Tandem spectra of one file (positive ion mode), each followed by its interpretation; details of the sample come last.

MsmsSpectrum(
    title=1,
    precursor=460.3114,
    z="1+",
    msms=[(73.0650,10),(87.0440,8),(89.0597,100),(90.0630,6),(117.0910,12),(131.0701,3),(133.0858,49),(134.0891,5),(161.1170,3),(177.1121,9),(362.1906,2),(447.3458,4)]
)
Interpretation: Likely PEG-10EO, CCOCCOCCOCCOCCOCCOCCOCCOCCOCCO (C20H42O10, [M+NH4]+). Retention time: 189 s.
Peak formulas, by exact mass: 177.1121 C8H17O4+; 117.0910 C6H13O2+ (*CCOCCOCC); 89.0597 C4H9O2+; 87.0440 C4H7O2+; 73.0650 C4H9O+ (*CCOCC)
Ranked candidates for C20H42O10 [M+NH4]+: PEG-10EO, CCOCCOCCOCCOCCOCCOCCOCCOCCOCCO: 0.73; none of these: 0.27

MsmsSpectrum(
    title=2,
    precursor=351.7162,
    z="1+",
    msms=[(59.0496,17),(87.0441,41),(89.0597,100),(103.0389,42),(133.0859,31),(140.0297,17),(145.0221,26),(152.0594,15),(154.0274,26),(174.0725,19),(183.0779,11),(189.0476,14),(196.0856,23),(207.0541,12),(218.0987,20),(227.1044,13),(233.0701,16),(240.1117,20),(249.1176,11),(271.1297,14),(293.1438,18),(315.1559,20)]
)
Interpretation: Small ions: 103.0389 C4H7O3+, 89.0597 C4H9O2+, 87.0441 C4H7O2+, 59.0496 C3H7O+. No formula scored well. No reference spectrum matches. Retention time: 187 s.

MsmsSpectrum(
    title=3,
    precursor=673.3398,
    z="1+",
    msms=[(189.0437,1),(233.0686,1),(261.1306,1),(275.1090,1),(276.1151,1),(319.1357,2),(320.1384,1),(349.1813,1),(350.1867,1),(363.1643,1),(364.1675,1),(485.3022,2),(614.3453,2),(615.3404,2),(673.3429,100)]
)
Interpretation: The ion is C28H58KO15+. This ion alone may not settle the call. Retention time: 186 s.

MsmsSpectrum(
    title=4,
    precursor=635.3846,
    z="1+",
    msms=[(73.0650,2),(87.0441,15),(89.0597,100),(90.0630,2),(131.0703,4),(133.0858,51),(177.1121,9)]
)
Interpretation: Likely HO-PEG14-OH, OCCOCCOCCOCCOCCOCCOCCOCCOCCOCCOCCOCCOCCOCCO (C28H58O15, [M+H]+). Retention time: 186 s.
Peak formulas, by exact mass: 177.1121 C8H17O4+ (*CCOCCOCCOCCO); 89.0597 C4H9O2+ (*CCOCCO); 87.0441 C4H7O2+
Ranked candidates for C28H58O15 [M+H]+: HO-PEG14-OH, OCCOCCOCCOCCOCCOCCOCCOCCOCCOCCOCCOCCOCCOCCO: 0.83; none of these: 0.17

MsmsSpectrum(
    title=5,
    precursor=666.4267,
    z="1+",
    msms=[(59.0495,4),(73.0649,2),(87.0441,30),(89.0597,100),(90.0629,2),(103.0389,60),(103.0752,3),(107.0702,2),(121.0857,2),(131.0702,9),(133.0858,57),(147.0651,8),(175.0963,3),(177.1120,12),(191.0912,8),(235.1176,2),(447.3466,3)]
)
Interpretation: Likely formula C29H60O15 ([M+NH4]+, ion C29H64NO15+). Retention time: 185 s.
Peak formulas, by exact mass: 191.0912 C8H15O5+; 177.1120 C8H17O4+; 147.0651 C6H11O4+; 131.0702 C6H11O3+; 103.0389 C4H7O3+; 89.0597 C4H9O2+; 87.0441 C4H7O2+
Ranked candidates for C29H60O15 [M+NH4]+: COCCOCCOCCOCCOCCOCCOCCOCCOCCOCCOCCOCCOCCOCCO: 0.16; OCCOCCOCCOCCOCCOCCOCCCOCCOCCOCCOCCOCCOCCOCCO (in silico): 0.06; none of these: 0.78

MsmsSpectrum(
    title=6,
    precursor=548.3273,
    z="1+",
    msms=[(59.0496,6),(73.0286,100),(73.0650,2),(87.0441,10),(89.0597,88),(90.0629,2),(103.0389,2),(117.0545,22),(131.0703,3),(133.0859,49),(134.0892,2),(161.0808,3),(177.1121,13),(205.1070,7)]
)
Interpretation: Likely formula C23H46O13 ([M+NH4]+, ion C23H50NO13+). Retention time: 187 s.
Peak formulas, by exact mass: 205.1070 C9H17O5+; 177.1121 C8H17O4+; 117.0545 C5H9O3+; 89.0597 C4H9O2+; 87.0441 C4H7O2+; 73.0286 C3H5O2+; 59.0496 C3H7O+
Ranked candidates for C23H46O13 [M+NH4]+: O=COCCOCCOCCOCCOCCOCCOCCOCCOCCOCCOCCO (in silico): 0.20; none of these: 0.80

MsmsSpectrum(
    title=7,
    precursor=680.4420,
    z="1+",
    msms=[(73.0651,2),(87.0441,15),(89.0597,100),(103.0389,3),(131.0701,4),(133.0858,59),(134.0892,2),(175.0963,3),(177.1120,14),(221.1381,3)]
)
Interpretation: Likely formula C30H62O15 ([M+NH4]+, ion C30H66NO15+). Retention time: 186 s.
Peak formulas, by exact mass: 177.1120 C8H17O4+; 131.0701 C6H11O3+; 89.0597 C4H9O2+; 87.0441 C4H7O2+
Ranked candidates for C30H62O15 [M+NH4]+: CCOCCOCCOCCOCCOCCOCCOCCOCCOCCOCCOCCOCCOCCOCCO: 0.43; OCCOCCOCCOCCOCCOCCOCCCCOCCOCCOCCOCCOCCOCCOCCO: 0.17; none of these: 0.40

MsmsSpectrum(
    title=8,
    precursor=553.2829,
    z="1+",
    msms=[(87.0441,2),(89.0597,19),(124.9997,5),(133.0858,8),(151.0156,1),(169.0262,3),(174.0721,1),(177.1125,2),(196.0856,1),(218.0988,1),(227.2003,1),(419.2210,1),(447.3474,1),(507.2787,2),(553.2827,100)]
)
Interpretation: Likely formula C23H46O13 ([M+Na]+, ion C23H46NaO13+). This ion alone may not settle the call. Retention time: 188 s.
Peak formulas, by exact mass: 553.2827 precursor; 507.2787 C22H44NaO11+; 227.2003 C14H27O2+; 177.1125 C8H17O4+; 89.0597 C4H9O2+; 87.0441 C4H7O2+

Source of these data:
Source: Homo sapiens
Instrument: Q Exactive
Study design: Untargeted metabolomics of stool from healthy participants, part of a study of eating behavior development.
Sample: method: C18 RP-UHPLC, Q Exactive, positive mode; extract: ethanol-water (9:1); material: stool; clinical group: healthy
Data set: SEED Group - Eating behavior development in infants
Tags: Metabolomics
